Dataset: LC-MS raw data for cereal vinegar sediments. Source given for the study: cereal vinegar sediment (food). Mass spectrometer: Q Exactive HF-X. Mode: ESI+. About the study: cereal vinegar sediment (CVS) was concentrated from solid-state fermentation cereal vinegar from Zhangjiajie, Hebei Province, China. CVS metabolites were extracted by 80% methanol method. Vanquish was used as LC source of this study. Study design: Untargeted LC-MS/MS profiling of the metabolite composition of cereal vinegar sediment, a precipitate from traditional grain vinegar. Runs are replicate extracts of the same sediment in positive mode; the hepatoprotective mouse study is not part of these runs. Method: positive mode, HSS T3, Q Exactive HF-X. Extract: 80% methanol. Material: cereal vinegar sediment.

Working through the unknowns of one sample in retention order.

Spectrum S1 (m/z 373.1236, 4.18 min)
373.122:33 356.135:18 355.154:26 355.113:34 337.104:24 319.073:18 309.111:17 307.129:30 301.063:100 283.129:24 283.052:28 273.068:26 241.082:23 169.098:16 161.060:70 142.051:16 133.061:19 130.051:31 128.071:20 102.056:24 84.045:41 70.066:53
Precursor loses 2 H2O to 337.104, C5H8O4 to 241.082. Low-mass fragments fit 169.098 C8H13N2O2+, 142.051 C6H8NO3+, 130.051 C5H8NO3+, 128.071 C6H10NO2+, 102.056 C4H8NO2+, 84.045 C4H6NO+, 70.066 C4H8N+. Commonly read as 84.045 (glutamate or glutamine fragment), 70.066 (proline immonium), though other structures fit. Formula: undetermined. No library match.

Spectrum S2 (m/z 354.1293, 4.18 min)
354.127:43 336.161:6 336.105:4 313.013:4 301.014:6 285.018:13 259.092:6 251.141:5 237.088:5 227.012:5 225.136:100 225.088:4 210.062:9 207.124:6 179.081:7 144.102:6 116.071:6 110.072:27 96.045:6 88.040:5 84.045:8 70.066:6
Low-mass fragments fit 144.102 C7H14NO2+, 116.071 C5H10NO2+, 110.072 C5H8N3+, 96.045 C5H6NO+, 84.045 C4H6NO+, 70.066 C4H8N+. Commonly read as 110.072 (histidine immonium), though other structures fit. Formula: undetermined. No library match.

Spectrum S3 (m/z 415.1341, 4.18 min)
397.121:14 379.114:10[C17H19N2O8+ (2 H2O lost)] 361.104:30[C17H17N2O7+ (3 H2O lost)] 290.136:100 286.095:10 284.100:11[C9H18NO9+] 258.135:9[C12H20NO5+] 253.118:9[C12H17N2O4+] 220.061:12[C11H10NO4+] 168.066:8[C8H10NO3+] 154.050:23[C7H8NO3+] 150.055:11[C8H8NO2+] 142.051:21[C6H8NO3+] 136.040:10[C7H6NO2+] 130.050:11[C5H8NO3+] 127.040:9[C6H7O3+] 97.029:11[C5H5O2+] 85.029:9[C4H5O2+] 84.045:13[C4H6NO+] 73.029:9[C3H5O2+] 72.082:9[C4H10N+] 70.066:16[C4H8N+]
Best ion formula, uncertain: C17H23N2O10+. Another ion of the same compound would help confirm this. (p = 0.79)

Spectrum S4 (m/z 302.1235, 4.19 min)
302.126:100[C13H20NO7+ (precursor)] 285.109:22 284.144:73 284.113:68[C13H18NO6+ (H2O lost)] 274.130:35[C12H20NO6+ (CO lost)] 256.117:52 242.107:14 239.104:15 225.088:15 224.092:44[C11H14NO4+ (C2H6O3 lost)] 214.108:12[C10H16NO4+ (C3H4O3 lost)] 178.087:26[C10H12NO2+] 170.082:42[C8H12NO3+] 158.045:27[C6H8NO4+] 152.071:21[C8H10NO2+] 140.035:22[C6H6NO3+] 130.050:13[C5H8NO3+] 128.071:36[C6H10NO2+] 116.071:38[C5H10NO2+] 97.029:15[C5H5O2+] 72.081:12[C4H10N+] 70.066:43[C4H8N+]
Ion formula C13H20NO7+; adduct and structure open. Likely class: Carboxylic acids and derivatives. (p = 0.99)

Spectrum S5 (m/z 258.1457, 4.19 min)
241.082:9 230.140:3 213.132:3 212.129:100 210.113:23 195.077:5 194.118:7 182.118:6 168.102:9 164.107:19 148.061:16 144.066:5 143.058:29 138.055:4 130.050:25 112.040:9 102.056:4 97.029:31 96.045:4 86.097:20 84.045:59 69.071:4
Low-mass fragments fit 164.107 C10H14NO+, 130.050 C5H8NO3+, 112.040 C5H6NO2+, 97.029 C5H5O2+, 86.097 C5H12N+, 84.045 C4H6NO+. Commonly read as 86.097 (leucine or isoleucine immonium), 84.045 (glutamate or glutamine fragment), though other structures fit. Formula: undetermined. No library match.

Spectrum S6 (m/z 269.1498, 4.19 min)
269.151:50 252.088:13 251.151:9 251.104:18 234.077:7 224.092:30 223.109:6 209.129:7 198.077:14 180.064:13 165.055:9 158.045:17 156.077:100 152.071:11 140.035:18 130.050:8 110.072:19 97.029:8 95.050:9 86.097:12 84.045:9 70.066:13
Best ion formula, uncertain: C13H21N2O4+. Another ion of the same compound would help confirm this.

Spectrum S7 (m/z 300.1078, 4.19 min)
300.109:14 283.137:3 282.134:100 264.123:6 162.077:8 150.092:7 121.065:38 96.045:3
Ion formula C13H18NO7+; adduct and structure open. Another ion of the same compound would help confirm this. Some main peaks are unassigned, so the spectrum may be mixed.

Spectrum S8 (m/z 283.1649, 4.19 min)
283.166:100[C14H23N2O4+ (precursor)] 266.101:4 265.123:8 238.110:5 237.091:5 225.088:4[C10H13N2O4+ (C4H10 lost)] 193.134:7[C11H17N2O+ (C3H6O3 lost)] 169.036:7 168.077:3 163.079:4 162.077:5[C6H12NO4+] 152.058:6 151.096:5 150.091:5[C9H12NO+] 144.066:5[C6H10NO3+] 122.069:37 121.065:29[C8H9O+] 116.071:3[C5H10NO2+] 97.029:4[C5H5O2+] 84.045:6[C4H6NO+] 81.034:5[C5H5O+] 70.066:11[C4H8N+]
Best ion formula, uncertain: C14H23N2O4+. Another ion of the same compound would help confirm this. (p = 0.66)

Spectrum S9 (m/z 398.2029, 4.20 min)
398.199:4 269.162:8[C12H21N4O3+] 254.088:3 215.140:16[C10H19N2O3+] 156.077:100[C6H10N3O2+] 110.072:24[C5H8N3+] 102.056:12[C4H8NO2+] 86.097:17[C5H12N+]
[M+H]+ of C17H27N5O6; a weak lead is CC(C)CC(NC(=O)C(N)CCC(=O)O)C(=O)NC(Cc1cnc[nH]1)C(=O)O or something close to it. (p = 0.51)

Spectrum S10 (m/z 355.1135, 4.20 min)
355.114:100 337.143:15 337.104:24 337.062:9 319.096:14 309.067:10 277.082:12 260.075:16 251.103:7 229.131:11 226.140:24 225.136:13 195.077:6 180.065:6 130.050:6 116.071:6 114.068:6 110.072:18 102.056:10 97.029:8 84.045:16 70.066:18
Precursor loses H2O to 337.104. Low-mass fragments fit 130.050 C5H8NO3+, 116.071 C5H10NO2+, 110.072 C5H8N3+, 102.056 C4H8NO2+, 97.029 C5H5O2+, 84.045 C4H6NO+, 70.066 C4H8N+. Commonly read as 110.072 (histidine immonium), 84.045 (glutamate or glutamine fragment), 70.066 (proline immonium), though other structures fit. Formula: undetermined. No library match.

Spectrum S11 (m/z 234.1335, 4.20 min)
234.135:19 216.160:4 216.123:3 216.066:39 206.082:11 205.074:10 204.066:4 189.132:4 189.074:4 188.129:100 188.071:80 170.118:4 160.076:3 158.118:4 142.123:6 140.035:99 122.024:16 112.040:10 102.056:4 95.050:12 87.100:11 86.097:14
[M+H]+ of C10H19NO5; a weak lead is CC(C)CC(NC(C(=O)O)C(C)O)C(=O)O or something close to it. Some main peaks are unassigned, so the spectrum may be mixed.

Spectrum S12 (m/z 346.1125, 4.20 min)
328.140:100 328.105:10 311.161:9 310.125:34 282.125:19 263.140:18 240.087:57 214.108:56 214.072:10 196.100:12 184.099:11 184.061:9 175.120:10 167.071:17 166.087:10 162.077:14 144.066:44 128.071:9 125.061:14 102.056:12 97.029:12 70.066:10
Precursor loses C5H8O4 to 214.072. Low-mass fragments fit 167.071 C9H11O3+, 144.066 C6H10NO3+, 128.071 C6H10NO2+, 125.061 C7H9O2+, 102.056 C4H8NO2+, 97.029 C5H5O2+, 70.066 C4H8N+. Formula: undetermined. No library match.

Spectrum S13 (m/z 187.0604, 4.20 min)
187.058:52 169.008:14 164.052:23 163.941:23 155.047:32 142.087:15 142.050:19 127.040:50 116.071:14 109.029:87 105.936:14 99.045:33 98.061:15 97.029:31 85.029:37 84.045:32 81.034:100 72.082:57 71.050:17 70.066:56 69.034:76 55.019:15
Precursor loses C2H4O2 to 127.040, C5H8O4 to 55.019. Low-mass fragments fit 142.050 C6H8NO3+, 127.040 C6H7O3+, 109.029 C6H5O2+, 99.045 C5H7O2+, 97.029 C5H5O2+, 85.029 C4H5O2+, 84.045 C4H6NO+, 81.034 C5H5O+, 71.050 C4H7O+, 69.034 C4H5O+, 55.019 C3H3O+. Commonly read as 84.045 (glutamate or glutamine fragment), though other structures fit. Formula: undetermined. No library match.

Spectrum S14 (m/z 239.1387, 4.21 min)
239.140:13[C12H19N2O3+ (precursor)] 194.082:100[C10H12NO3+ (C2H7N lost)] 165.055:33[C9H9O3+ (C3H10N2 lost)] 148.076:22[C9H10NO+ (C3H9NO2 lost)] 147.044:11[C9H7O2+ (C3H12N2O lost)] 129.066:7[C5H9N2O2+] 123.045:13[C7H7O2+] 119.050:4[C8H7O+] 89.060:4 84.045:10[C4H6NO+] 70.066:4
[M+H]+ of C12H18N2O3; a weak lead is NCCCNC(Cc1ccc(O)cc1)C(=O)O or something close to it. Likely class: Carboxylic acids and derivatives. (p = 0.70).
Possible structures for C12H18N2O3 [M+H]+ (probability): NCCCNC(Cc1ccc(O)cc1)C(=O)O (0.49) | not listed (0.51)

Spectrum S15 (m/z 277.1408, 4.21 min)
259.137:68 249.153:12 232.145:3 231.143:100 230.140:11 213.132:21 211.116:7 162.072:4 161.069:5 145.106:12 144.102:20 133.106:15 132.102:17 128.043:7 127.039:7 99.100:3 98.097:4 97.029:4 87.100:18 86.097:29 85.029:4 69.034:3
Low-mass fragments fit 144.102 C7H14NO2+, 132.102 C6H14NO2+, 127.039 C6H7O3+, 86.097 C5H12N+. Commonly read as 86.097 (leucine or isoleucine immonium), though other structures fit. Formula: undetermined. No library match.

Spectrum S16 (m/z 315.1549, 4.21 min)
315.158:49[C14H23N2O6+ (precursor)] 298.130:41[C14H20NO6+ (NH3 lost)] 297.148:29 297.041:35 267.135:79[C13H19N2O4+ (CH4O2 lost)] 221.129:45[C12H17N2O2+ (C2H6O4 lost)] 205.083:22[C7H13N2O5+] 196.096:51 187.073:27[C7H11N2O4+] 170.082:22[C8H12NO3+] 169.061:48[C7H9N2O3+] 154.086:51[C8H12NO2+] 153.041:44 148.061:68[C5H10NO4+] 141.066:30[C6H9N2O2+] 140.107:47[C8H14NO+] 130.050:84[C5H8NO3+] 122.061:34[C7H8NO+] 102.056:100[C4H8NO2+] 97.029:27[C5H5O2+] 84.045:87[C4H6NO+] 70.066:26[C4H8N+]
Best ion formula, uncertain: C14H23N2O6+. This scan alone may not settle the call. (p = 0.82)

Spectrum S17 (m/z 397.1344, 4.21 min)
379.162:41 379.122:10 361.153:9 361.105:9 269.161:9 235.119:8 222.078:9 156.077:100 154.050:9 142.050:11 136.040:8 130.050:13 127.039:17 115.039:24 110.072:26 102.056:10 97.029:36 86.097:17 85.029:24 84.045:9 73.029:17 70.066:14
Precursor loses C12H20O10 to 73.029. Low-mass fragments fit 156.077 C6H10N3O2+, 142.050 C6H8NO3+, 130.050 C5H8NO3+, 115.039 C5H7O3+, 110.072 C5H8N3+, 102.056 C4H8NO2+, 97.029 C5H5O2+, 86.097 C5H12N+, 85.029 C4H5O2+, 84.045 C4H6NO+, 73.029 C3H5O2+, 70.066 C4H8N+. Commonly read as 110.072 (histidine immonium), 86.097 (leucine or isoleucine immonium), though other structures fit. Formula: undetermined. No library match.

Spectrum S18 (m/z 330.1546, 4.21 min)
330.157:15[C15H24NO7+ (precursor)] 313.142:10 312.145:37[C15H22NO6+ (H2O lost)] 276.124:11[C15H18NO4+ (3 H2O lost)] 233.114:9 226.072:17[C10H12NO5+] 198.113:6[C10H16NO3+] 197.129:19 184.097:7[C9H14NO3+] 180.066:6[C9H10NO3+] 169.134:85 167.071:14[C9H11O3+] 145.050:6[C6H9O4+] 130.050:7[C5H8NO3+] 126.056:44[C6H8NO2+] 111.045:23[C6H7O2+] 108.045:13[C6H6NO+] 97.029:15[C5H5O2+] 88.077:9[C4H10NO+] 81.034:13[C5H5O+] 72.082:14[C4H10N+] 70.066:100[C4H8N+]
C15H24NO7+; most likely C15H23NO7 as [M+H]+. No structure assigned. (p = 0.86)

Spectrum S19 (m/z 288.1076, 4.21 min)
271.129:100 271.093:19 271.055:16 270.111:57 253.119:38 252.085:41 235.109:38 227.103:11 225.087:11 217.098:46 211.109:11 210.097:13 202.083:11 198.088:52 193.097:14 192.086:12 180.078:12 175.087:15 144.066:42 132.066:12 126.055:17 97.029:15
Best ion formula, uncertain: C12H18NO7+. Another ion of the same compound would help confirm this.

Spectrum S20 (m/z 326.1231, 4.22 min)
326.124:40[C15H20NO7+ (precursor)] 308.114:90[C15H18NO6+ (H2O lost)] 280.119:100[C14H18NO5+ (CH2O2 lost)] 262.108:14[C14H16NO4+ (CH2O2 + H2O lost)] 260.093:11[C14H14NO4+ (CH6O3 lost)] 214.087:9[C13H12NO2+] 202.070:5 194.082:17[C10H12NO3+] 182.082:30[C9H12NO3+] 165.055:49[C9H9O3+] 161.069:11 148.076:26[C9H10NO+] 147.045:8[C9H7O2+] 144.066:17[C6H10NO3+] 143.058:9 136.076:35[C8H10NO+] 127.040:14[C6H7O3+] 123.045:9[C7H7O2+] 107.050:10[C7H7O+] 97.029:15[C5H5O2+] 85.029:6[C4H5O2+] 69.034:6[C4H5O+]
[M+H-H2O]+ of C15H21NO8; probably N-Fructosyl tyrosine, O=C(O)C(Cc1ccc(O)cc1)NCC1(O)OC(CO)C(O)C1O or a near isomer. Likely class: Carboxylic acids and derivatives. (p = 0.72).
Possible structures for C15H21NO8 [M+H-H2O]+ (probability): N-Fructosyl tyrosine, O=C(O)C(Cc1ccc(O)cc1)NCC1(O)OC(CO)C(O)C1O (0.25) | N-(1-deoxy-fructopyranos-1-yl)-tyrosine betaine, O=C(O)C(Cc1ccc(O)cc1)NCC1(O)OCC(O)C(O)C1O (0.12) | O=C(O)C(Cc1ccc(O)cc1)NCC(=O)C(O)C(O)C(O)CO (0.08) | O=C(O)C(Cc1ccc(O)cc1)NC1(CO)OC(CO)C(O)C1O (0.07) | not listed (0.48)

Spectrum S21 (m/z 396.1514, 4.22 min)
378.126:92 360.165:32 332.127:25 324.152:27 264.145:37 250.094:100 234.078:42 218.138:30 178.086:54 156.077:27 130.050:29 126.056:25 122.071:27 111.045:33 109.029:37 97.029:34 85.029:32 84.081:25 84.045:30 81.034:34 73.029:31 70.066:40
Precursor loses C6H10O4 to 250.094. Low-mass fragments fit 156.077 C6H10N3O2+, 126.056 C6H8NO2+, 111.045 C6H7O2+, 109.029 C6H5O2+, 97.029 C5H5O2+, 85.029 C4H5O2+, 84.081 C5H10N+, 84.045 C4H6NO+, 81.034 C5H5O+, 73.029 C3H5O2+, 70.066 C4H8N+. Commonly read as 84.081 (lysine or pipecolate immonium), 84.045 (glutamate or glutamine fragment), 70.066 (proline immonium), though other structures fit. Formula: undetermined. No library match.

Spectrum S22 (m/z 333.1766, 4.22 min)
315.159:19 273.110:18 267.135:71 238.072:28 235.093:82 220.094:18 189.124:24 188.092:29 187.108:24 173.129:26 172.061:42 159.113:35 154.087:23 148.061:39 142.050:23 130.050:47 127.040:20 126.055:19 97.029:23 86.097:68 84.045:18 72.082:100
Low-mass fragments fit 159.113 C7H15N2O2+, 154.087 C8H12NO2+, 142.050 C6H8NO3+, 130.050 C5H8NO3+, 127.040 C6H7O3+, 126.055 C6H8NO2+, 97.029 C5H5O2+, 86.097 C5H12N+, 84.045 C4H6NO+, 72.082 C4H10N+. Commonly read as 86.097 (leucine or isoleucine immonium), 84.045 (glutamate or glutamine fragment), though other structures fit. Formula: undetermined. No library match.
